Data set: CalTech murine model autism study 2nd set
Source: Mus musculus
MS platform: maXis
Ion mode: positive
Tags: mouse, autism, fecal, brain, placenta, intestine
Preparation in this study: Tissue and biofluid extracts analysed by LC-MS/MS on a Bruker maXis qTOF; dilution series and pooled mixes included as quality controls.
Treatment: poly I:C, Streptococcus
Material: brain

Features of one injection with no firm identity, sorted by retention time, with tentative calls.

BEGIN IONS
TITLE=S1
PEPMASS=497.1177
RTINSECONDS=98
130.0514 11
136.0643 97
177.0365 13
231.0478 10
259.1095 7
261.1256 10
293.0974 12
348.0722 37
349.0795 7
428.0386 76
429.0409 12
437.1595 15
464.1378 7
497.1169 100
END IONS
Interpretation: Tentative composition C18H22N6O9P+. A better scan would help confirm this.
Peaks: 130.0514 = C5H8NO3+; 497.1169 = precursor
Ranked candidates for C18H21N6O9P [M+H]+: 2-Amino-3-hydroxy-4-methylbenzoyl-AMP, Cc1ccc(C(=O)OP(=O)(O)OCC2OC(n3cnc4c(N)ncnc43)C(O)C2O)c(N)c1O, p=0.25; Cc1ncc(COP(=O)(O)OC2C(CO)OC(n3cnc4c(N)ncnc43)C2O)c(C=O)c1O, p=0.04; not listed, p=0.71

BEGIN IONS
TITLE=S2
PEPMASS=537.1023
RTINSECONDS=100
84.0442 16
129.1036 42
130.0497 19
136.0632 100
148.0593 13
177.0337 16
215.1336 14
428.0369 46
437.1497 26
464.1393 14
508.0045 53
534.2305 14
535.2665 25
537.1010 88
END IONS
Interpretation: Not annotated.

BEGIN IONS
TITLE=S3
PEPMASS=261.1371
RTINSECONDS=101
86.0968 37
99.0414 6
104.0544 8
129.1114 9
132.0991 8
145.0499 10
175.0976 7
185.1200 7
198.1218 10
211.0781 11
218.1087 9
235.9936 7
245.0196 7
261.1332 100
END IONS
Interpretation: Fragments with one fitting formula: 86.0968 C5H12N+. Commonly read as 86.0968 (leucine or isoleucine immonium), though other structures fit.

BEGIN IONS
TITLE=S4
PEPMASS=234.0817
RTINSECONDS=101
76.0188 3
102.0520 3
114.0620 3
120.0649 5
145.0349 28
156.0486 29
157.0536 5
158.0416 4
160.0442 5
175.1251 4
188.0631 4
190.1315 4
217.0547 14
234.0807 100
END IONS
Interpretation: Neutral losses: NH3 to 217.0547. Fragments with one fitting formula: 120.0649 C4H10NO3+.

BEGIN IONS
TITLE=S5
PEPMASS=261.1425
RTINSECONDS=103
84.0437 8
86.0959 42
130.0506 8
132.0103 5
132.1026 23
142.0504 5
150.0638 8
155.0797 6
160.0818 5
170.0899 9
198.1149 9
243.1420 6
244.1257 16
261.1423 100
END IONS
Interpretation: Fragments with one fitting formula: 86.0959 C5H12N+. Commonly read as 86.0959 (leucine or isoleucine immonium), though other structures fit.

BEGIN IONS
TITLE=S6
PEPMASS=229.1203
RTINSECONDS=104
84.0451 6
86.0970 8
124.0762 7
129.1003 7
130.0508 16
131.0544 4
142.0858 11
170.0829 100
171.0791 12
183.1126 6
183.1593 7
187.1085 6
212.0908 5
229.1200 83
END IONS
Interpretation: Tentative composition C10H17N2O4+.
Peaks: 84.0451 = C4H6NO+; 86.0970 = C5H12N+; 124.0762 = C7H10NO+; 130.0508 = C5H8NO3+ (loss of C5H9NO); 142.0858 = C7H12NO2+ (loss of C3H5NO2); 170.0829 = C8H12NO3+ (loss of C2H5NO); 171.0791 = C7H11N2O3+ (loss of C3H6O); 183.1126 = C9H15N2O2+ (loss of CH2O2); 187.1085 = C8H15N2O3+ (loss of C2H2O); 212.0908 = C10H14NO4+ (loss of NH3); 229.1200 = precursor

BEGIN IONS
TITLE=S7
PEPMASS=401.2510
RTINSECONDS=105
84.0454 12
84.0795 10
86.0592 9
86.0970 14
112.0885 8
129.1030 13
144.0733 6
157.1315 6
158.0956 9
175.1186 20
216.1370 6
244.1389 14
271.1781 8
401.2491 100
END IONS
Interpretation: Fragments with one fitting formula: 86.0970 C5H12N+, 86.0592 C4H8NO+, 84.0795 C5H10N+, 84.0454 C4H6NO+. Commonly read as 86.0970 (leucine or isoleucine immonium), 84.0795 (lysine or pipecolate immonium), 84.0454 (glutamate or glutamine fragment), though other structures fit.

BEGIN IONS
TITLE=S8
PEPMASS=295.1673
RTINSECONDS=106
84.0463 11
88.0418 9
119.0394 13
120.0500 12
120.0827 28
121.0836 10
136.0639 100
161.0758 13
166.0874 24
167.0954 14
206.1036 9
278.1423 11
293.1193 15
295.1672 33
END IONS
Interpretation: C15H23N2O4+; most likely C15H22N2O4 as [M+H]+. No structure assigned. A better scan would help confirm this.
Peaks: 84.0463 = C4H6NO+; 120.0827 = C8H10N+; 166.0874 = C9H12NO2+; 278.1423 = C15H20NO4+ (loss of NH3); 295.1672 = precursor

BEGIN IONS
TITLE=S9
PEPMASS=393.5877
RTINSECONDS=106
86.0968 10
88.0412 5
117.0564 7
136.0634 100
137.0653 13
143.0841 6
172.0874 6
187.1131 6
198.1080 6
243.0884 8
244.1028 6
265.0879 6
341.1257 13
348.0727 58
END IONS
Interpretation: Fragments with one fitting formula: 88.0412 C3H6NO2+, 86.0968 C5H12N+.

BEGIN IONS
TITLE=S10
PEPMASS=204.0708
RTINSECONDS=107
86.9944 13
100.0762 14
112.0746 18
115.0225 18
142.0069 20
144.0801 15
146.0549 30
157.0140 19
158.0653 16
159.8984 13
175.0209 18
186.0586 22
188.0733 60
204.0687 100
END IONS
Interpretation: Neutral losses: CH2O2 to 158.0653.

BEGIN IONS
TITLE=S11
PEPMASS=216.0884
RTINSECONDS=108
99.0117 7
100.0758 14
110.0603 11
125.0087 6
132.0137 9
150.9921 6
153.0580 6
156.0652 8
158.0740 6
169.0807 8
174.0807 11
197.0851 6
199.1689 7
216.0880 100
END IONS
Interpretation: Tentative composition C9H14NO5+.

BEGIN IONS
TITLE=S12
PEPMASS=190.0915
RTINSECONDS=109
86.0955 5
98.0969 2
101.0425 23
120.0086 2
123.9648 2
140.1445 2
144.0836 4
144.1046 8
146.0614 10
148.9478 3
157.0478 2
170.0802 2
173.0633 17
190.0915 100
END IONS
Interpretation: C8H16NO2S+; most likely C8H15NO2S as [M+H]+. No structure assigned. A better scan would help confirm this.
Peaks: 86.0955 = C5H12N+; 98.0969 = C6H12N+ (loss of C2H4O2S); 101.0425 = C5H9S+ (loss of C3H7NO2); 144.0836 = C7H14NS+ (loss of CH2O2); 173.0633 = C8H13O2S+ (loss of NH3); 190.0915 = precursor

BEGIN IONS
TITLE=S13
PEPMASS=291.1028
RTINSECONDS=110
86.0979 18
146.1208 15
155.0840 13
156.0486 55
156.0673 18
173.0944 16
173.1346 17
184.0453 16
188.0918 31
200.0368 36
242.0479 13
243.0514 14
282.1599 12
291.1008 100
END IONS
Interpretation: Tentative formulas, best first: C11H19N2O5S+ (score 0.25, explains 81%). Fragments with one fitting formula: 86.0979 C5H12N+. Commonly read as 86.0979 (leucine or isoleucine immonium), though other structures fit.

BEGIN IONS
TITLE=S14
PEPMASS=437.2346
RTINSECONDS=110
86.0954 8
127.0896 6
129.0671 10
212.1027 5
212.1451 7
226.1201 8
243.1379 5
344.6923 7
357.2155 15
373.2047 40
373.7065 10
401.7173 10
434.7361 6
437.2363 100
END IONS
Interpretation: Fragments with one fitting formula: 86.0954 C5H12N+. Commonly read as 86.0954 (leucine or isoleucine immonium), though other structures fit.

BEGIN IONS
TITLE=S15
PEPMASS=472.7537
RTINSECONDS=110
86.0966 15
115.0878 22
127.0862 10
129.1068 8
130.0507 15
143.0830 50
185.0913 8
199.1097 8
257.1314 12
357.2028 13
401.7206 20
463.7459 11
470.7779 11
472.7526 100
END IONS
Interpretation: Fragments with one fitting formula: 115.0878 C5H11N2O+, 86.0966 C5H12N+. Commonly read as 86.0966 (leucine or isoleucine immonium), though other structures fit.
